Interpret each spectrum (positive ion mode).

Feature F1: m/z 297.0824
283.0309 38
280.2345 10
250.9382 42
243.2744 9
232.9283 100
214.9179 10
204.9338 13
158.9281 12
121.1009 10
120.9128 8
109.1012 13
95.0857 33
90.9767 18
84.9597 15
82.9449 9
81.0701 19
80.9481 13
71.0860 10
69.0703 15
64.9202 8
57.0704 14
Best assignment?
Fragments with one fitting formula: 95.0857 C7H11+, 81.0701 C6H9+, 71.0860 C5H11+, 69.0703 C5H9+, 57.0704 C4H9+. Formula: undetermined. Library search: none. Observed at 302 s.

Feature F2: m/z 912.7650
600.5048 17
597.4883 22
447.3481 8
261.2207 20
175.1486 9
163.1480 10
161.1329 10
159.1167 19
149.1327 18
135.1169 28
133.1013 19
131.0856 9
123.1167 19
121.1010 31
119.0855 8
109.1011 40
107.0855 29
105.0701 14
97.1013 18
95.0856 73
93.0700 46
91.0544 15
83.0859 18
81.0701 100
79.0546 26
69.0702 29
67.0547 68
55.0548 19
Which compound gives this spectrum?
Ion formula probably C55H103NNaO7+. This ion alone may not settle the call. Observed at 345 s.

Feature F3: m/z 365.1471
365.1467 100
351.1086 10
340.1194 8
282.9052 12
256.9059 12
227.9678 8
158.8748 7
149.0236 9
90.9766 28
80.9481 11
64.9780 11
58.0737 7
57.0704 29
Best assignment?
Composition C19H22N2NaO4+; not identified further. This ion alone may not settle the call. Observed at 285 s.

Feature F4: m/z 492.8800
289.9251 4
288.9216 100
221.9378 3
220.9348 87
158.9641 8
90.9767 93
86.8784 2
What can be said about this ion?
Likely inorganic or metal-containing ion. Observed at 16 s.

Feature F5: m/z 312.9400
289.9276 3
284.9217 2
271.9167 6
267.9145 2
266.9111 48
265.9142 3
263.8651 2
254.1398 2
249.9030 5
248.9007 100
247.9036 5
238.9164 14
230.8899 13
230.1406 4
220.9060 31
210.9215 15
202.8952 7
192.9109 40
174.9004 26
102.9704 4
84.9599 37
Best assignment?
Likely inorganic or metal-containing ion. Observed at 466 s.

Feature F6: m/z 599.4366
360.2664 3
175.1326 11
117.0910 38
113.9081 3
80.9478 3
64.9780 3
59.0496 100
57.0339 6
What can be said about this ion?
Likely formula C30H62O11 ([M+H]+, ion C30H63O11+). A better scan would help confirm this. Observed at 274 s.
Ranked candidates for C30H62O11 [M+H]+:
PPG (10), CC(O)COC(C)COC(C)COC(C)COC(C)COC(C)COC(C)COC(C)COC(C)COC(C)CO 30%
CC(O)COC(C)COC(C)COC(C)COC(C)COCC(C)OCC(C)OCC(C)OCC(C)OCC(C)O 9%
none of these 61%

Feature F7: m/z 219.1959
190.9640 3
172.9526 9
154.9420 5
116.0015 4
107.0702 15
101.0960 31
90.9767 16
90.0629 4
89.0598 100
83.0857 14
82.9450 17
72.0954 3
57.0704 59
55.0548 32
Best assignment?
Peaks explained: 57.0704 C4H9+, 55.0548 C4H7+. [M+H]+ of C12H26O3, probably 1-[2-(2-butoxyethoxy)ethoxy]butane, CCCCOCCOCCOCCCC. Class: Organooxygen compounds. Observed at 299 s.
Ranked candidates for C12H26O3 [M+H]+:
1-[2-(2-butoxyethoxy)ethoxy]butane, CCCCOCCOCCOCCCC 70%
none of these 30%

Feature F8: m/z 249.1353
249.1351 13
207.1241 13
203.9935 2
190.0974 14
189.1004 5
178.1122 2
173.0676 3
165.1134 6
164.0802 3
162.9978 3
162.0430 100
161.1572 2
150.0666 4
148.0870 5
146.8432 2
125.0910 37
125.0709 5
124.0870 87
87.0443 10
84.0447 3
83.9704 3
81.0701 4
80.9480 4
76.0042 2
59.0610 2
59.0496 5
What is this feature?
Precursor loses C2H2O to 207.1241. Fragments with one fitting formula: 87.0443 C4H7O2+. Formula: undetermined. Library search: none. Observed at 451 s.

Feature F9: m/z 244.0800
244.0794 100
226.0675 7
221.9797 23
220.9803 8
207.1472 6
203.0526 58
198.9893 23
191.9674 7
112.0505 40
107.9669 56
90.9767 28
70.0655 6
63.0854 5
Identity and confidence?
Ion formula probably C8H15NNaO6+. A better scan would help confirm this. Observed at 17 s.

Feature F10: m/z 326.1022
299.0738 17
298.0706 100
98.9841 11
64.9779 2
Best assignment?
Precursor loses C2H4 to 298.0706. Candidate ion formulas, none certain: C11H21NO8P+ (score 0.13, explains 85%). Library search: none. Observed at 224 s.

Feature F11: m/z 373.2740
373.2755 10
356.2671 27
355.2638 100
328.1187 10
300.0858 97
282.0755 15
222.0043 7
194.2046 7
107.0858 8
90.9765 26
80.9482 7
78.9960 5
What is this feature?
Precursor loses H2O to 355.2638. Main product ions: 355.2638 C24H35O2+, 107.0858 C8H11+. Likely formula C24H36O3 ([M+H]+, ion C24H37O3+). Some main peaks are unassigned, so the spectrum may be mixed. Observed at 223 s.

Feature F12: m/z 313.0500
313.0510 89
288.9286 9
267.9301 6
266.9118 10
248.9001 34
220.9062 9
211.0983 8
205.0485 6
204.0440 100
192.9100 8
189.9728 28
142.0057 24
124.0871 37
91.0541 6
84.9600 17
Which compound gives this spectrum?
Fragments: 211.0983 C12H11N4+, 189.9728 C6H5ClNO2S+, 124.0871 C6H10N3+, 91.0541 C7H7+. Ion formula probably C12H14ClN4O2S+. Observed at 177 s.
Ranked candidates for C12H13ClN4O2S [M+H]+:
Cc1cc(C)nc(NS(=O)(=O)c2ccc(N)c(Cl)c2)n1 30%
Cc1cc(C)nc(NS(=O)(=O)c2ccc(N)cc2Cl)n1 12%
Cc1cc(C)nc(NS(=O)(=O)c2ccc(NCl)cc2)n1 4%
none of these 54%

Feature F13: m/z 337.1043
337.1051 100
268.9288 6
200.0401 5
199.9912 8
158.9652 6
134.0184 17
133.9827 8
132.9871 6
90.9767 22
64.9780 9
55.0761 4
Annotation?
Composition C18H18NaO5+; not identified further. This ion alone may not settle the call. Observed at 15 s.

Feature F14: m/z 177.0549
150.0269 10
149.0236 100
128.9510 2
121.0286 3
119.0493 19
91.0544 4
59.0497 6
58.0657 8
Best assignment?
Precursor loses C2H4 to 149.0236. Fragment formulas: 149.0236 C8H5O3+, 119.0493 C8H7O+, 91.0544 C7H7+. [M+H-H2O]+ of C10H10O4, probably Monoethyl phthalate, CCOC(=O)c1ccccc1C(=O)O. Observed at 262 s.
Ranked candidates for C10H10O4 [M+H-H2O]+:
Monoethyl phthalate, CCOC(=O)c1ccccc1C(=O)O 75%
none of these 25%

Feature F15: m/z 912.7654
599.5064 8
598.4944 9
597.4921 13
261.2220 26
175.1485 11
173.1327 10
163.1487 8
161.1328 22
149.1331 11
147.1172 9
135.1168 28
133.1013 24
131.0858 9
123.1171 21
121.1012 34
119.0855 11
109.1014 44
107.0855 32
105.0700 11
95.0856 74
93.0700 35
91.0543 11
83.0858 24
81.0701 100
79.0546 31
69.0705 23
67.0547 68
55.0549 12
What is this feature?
Fragments with one fitting formula: 109.1014 C8H13+, 93.0700 C7H9+, 81.0701 C6H9+, 79.0546 C6H7+, 67.0547 C5H7+. Formula: undetermined. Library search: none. Observed at 381 s.

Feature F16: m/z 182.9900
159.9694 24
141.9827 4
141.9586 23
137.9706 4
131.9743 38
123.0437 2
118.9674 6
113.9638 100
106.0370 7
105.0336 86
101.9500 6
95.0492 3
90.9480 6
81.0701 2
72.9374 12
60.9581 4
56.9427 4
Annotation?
Likely inorganic or metal-containing ion. Observed at 283 s.

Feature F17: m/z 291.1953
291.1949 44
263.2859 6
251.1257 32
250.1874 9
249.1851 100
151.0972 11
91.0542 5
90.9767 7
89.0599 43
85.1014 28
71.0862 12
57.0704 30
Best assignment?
Precursor loses C2H2O to 249.1851. Ion formula probably C18H27O3+. A better scan would help confirm this. Observed at 307 s.

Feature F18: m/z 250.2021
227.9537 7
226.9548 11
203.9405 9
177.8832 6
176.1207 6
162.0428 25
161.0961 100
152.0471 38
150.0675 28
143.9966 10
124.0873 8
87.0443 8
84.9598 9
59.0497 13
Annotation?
Fragments with one fitting formula: 59.0497 C3H7O+. Formula: undetermined. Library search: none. Observed at 219 s.

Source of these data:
Instrument: Q Exactive
Study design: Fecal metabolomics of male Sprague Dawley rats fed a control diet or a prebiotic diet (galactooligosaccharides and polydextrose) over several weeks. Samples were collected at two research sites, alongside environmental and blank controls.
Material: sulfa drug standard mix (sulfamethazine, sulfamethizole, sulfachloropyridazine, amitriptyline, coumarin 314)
Run type: standard
Study: ONR RatStudy
MassIVE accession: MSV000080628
